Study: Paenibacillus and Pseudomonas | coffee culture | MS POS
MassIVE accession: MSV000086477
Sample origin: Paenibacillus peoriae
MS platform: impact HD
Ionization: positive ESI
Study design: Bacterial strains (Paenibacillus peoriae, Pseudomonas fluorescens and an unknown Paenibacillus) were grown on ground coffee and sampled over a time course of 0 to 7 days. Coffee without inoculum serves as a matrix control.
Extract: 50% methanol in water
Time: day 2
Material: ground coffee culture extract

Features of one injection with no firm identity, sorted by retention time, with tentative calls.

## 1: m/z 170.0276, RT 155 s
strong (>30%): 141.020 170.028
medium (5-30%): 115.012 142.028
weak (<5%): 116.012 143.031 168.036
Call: Probably not a sample metabolite as such: calcium adduct ion, CaC9H8N+.

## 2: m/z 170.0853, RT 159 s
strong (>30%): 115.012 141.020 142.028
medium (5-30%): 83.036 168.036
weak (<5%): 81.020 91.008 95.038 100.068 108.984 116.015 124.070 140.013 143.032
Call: Probably not a sample metabolite as such: calcium adduct ion, CaC7H16NO+.

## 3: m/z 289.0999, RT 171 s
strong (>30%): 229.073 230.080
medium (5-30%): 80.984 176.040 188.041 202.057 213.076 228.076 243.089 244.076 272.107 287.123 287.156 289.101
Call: Candidate ion formulas, none certain: C15H14FN2O3+ 0.27.

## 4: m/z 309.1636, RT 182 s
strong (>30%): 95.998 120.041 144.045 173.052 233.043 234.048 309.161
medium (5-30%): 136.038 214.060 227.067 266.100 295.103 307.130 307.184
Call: Probably not a sample metabolite as such: calcium adduct ion, CaC10H29N4O2S+.

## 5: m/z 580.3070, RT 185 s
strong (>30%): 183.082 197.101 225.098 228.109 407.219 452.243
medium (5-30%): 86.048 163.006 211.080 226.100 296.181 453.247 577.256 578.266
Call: Candidate ion formulas, none certain: C29H46N3O7S+ 0.10.

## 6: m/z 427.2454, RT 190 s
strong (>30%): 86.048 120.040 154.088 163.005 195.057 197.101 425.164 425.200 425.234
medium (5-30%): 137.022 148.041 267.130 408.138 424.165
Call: Unassigned.

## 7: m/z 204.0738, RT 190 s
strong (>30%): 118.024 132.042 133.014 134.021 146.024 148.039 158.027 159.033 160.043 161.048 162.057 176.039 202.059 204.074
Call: Probably not a sample metabolite as such: calcium adduct ion, CaC7H18NOS+.

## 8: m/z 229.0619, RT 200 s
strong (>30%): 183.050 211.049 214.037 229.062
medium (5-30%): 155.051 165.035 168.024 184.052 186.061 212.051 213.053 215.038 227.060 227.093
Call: Likely formula C12H8N2O3 ([M+H]+, ion C12H9N2O3+).
